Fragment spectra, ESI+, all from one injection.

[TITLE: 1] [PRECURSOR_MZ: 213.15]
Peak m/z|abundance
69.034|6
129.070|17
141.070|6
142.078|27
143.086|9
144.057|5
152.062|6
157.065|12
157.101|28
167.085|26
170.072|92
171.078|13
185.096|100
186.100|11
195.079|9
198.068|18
Low-mass fragments fit 157.101 C12H13+, 143.086 C11H11+, 69.034 C4H5O+. tR 3.4 min.

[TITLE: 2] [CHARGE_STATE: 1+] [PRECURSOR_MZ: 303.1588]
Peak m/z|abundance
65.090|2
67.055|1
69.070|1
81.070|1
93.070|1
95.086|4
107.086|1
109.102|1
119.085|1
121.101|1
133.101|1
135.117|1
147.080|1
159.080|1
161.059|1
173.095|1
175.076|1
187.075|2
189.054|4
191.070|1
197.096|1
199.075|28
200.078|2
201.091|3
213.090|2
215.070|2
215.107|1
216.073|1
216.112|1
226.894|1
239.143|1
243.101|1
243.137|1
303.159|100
Low-mass fragments fit 109.102 C8H13+, 95.086 C7H11+, 81.070 C6H9+. tR 3.4 min.

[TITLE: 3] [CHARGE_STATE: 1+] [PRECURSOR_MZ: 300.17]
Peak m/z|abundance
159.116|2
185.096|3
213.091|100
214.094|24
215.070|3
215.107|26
Unassigned. tR 3.4 min.

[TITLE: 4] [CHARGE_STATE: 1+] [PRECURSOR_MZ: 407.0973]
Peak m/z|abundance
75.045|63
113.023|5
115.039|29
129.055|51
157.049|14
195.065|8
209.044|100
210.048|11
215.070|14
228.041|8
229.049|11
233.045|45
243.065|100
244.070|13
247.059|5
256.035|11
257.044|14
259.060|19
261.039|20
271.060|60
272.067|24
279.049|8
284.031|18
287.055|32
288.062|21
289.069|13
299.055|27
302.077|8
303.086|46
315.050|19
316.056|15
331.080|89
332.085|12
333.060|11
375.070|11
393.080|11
Low-mass fragments fit 129.055 C6H9O3+, 115.039 C5H7O3+, 75.045 C3H7O2+. tR 3.4 min.

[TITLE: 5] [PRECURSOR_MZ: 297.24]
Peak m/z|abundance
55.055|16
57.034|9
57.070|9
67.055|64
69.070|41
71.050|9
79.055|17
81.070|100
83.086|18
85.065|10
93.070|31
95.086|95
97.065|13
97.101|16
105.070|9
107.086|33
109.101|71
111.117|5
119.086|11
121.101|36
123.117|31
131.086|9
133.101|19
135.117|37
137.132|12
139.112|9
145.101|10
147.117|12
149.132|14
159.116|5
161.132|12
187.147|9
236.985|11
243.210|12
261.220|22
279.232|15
Low-mass fragments fit 95.086 C7H11+, 93.070 C7H9+, 81.070 C6H9+, 69.070 C5H9+, 67.055 C5H7+. tR 3.5 min.

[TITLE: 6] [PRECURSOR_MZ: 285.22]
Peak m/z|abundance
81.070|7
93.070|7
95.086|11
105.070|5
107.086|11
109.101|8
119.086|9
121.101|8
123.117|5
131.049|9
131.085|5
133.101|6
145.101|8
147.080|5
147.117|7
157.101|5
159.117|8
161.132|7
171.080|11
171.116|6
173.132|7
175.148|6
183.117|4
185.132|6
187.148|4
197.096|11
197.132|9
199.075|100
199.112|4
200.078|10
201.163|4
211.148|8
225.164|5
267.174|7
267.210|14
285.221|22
Low-mass fragments fit 171.080 C12H11O+, 119.086 C9H11+, 109.101 C8H13+, 107.086 C8H11+, 95.086 C7H11+. tR 3.5 min.

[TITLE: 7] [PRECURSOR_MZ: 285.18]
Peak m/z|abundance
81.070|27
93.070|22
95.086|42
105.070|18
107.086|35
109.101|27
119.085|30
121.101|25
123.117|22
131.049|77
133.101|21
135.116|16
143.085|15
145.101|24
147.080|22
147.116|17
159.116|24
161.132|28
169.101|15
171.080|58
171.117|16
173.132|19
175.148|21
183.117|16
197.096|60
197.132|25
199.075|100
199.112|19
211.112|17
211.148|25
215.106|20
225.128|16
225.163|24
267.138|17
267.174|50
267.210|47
Low-mass fragments fit 119.085 C9H11+, 109.101 C8H13+, 107.086 C8H11+, 95.086 C7H11+, 81.070 C6H9+. tR 3.5 min.

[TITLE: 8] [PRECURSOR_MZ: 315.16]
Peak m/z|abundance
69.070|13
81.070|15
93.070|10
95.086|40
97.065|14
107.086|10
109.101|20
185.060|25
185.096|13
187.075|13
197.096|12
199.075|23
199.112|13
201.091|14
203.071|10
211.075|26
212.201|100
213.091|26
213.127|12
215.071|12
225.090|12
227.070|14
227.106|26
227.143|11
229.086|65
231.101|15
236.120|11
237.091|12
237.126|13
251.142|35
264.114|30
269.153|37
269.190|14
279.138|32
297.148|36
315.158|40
Low-mass fragments fit 109.101 C8H13+, 97.065 C6H9O+, 95.086 C7H11+, 81.070 C6H9+, 69.070 C5H9+. tR 3.5 min.

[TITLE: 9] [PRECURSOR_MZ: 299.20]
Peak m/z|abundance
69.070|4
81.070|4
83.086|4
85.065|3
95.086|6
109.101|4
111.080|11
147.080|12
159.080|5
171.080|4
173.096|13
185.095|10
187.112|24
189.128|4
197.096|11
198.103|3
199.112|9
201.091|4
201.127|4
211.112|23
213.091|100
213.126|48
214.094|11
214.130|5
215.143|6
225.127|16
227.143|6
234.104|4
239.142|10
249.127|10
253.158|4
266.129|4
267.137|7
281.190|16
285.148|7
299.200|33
Low-mass fragments fit 173.096 C12H13O+, 147.080 C10H11O+, 111.080 C7H11O+, 95.086 C7H11+. tR 3.5 min.

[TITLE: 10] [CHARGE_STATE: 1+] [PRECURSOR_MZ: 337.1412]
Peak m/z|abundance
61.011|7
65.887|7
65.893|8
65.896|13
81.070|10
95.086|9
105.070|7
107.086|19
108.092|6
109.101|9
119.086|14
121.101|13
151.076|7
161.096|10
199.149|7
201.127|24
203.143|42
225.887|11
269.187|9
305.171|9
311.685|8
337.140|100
Low-mass fragments fit 119.086 C9H11+, 109.101 C8H13+, 107.086 C8H11+, 95.086 C7H11+, 81.070 C6H9+. tR 3.5 min.

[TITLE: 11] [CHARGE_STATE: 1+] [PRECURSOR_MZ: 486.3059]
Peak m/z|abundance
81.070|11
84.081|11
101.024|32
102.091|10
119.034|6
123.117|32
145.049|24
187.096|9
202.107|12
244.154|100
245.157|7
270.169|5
Low-mass fragments fit 119.034 C4H7O4+, 102.091 C5H12NO+, 101.024 C4H5O3+, 84.081 C5H10N+, 81.070 C6H9+. tR 3.5 min.

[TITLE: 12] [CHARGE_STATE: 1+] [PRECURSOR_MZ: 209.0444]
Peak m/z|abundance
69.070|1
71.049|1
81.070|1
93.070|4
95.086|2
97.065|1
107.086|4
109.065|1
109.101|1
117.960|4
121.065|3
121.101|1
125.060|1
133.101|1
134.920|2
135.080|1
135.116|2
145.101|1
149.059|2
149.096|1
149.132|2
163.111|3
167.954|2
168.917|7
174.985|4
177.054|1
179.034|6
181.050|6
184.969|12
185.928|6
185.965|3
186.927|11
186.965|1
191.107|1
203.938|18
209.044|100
Reads as inorganic or metal-containing ion. Estimated probability 0.80. tR 3.5 min.

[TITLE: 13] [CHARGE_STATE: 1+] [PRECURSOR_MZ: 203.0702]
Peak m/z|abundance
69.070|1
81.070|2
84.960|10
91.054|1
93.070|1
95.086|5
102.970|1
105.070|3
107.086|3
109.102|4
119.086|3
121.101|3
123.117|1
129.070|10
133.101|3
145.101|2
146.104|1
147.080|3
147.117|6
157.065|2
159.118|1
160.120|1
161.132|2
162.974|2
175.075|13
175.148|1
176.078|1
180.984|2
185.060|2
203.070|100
Low-mass fragments fit 157.065 C11H9O+, 129.070 C10H9+, 105.070 C8H9+, 95.086 C7H11+, 81.070 C6H9+. tR 3.5 min.

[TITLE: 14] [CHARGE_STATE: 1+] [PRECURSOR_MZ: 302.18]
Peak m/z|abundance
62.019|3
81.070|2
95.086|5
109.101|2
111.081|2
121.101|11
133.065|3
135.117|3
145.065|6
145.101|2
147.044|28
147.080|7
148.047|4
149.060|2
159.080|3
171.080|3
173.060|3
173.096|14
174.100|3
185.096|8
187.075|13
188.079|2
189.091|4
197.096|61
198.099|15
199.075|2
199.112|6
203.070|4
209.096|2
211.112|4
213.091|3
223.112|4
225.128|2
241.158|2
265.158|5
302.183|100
Low-mass fragments fit 95.086 C7H11+. tR 3.5 min.

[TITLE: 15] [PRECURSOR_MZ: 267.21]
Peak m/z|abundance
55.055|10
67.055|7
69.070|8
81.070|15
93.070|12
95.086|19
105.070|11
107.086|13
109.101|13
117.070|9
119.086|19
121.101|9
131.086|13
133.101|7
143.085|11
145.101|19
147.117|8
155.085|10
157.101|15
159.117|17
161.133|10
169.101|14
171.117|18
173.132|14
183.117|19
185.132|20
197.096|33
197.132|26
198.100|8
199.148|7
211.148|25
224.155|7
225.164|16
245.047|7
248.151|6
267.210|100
Low-mass fragments fit 171.117 C13H15+, 159.117 C12H15+, 145.101 C11H13+, 119.086 C9H11+, 95.086 C7H11+. tR 3.6 min.

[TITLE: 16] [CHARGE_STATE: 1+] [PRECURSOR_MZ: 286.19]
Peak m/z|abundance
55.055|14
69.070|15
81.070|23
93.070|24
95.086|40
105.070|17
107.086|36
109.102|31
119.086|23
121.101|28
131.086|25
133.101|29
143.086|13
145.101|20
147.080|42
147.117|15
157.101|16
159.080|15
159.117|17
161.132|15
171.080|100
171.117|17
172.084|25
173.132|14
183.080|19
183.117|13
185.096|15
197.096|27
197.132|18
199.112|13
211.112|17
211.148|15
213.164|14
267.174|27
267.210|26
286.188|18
Low-mass fragments fit 171.080 C12H11O+, 147.080 C10H11O+, 109.102 C8H13+, 107.086 C8H11+, 95.086 C7H11+. tR 3.6 min.

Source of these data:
Organism: Euphorbiaceae
Instrument: Q-Exactive Plus
Preparation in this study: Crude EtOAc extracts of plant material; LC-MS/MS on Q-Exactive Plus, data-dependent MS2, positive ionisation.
This injection: setting: New Caledonia; extract: ethyl acetate; material: plant crude extract; method: Q-Exactive Plus, ddMS2, positive mode
Study: New Caledonian Euphorbiaceae part2
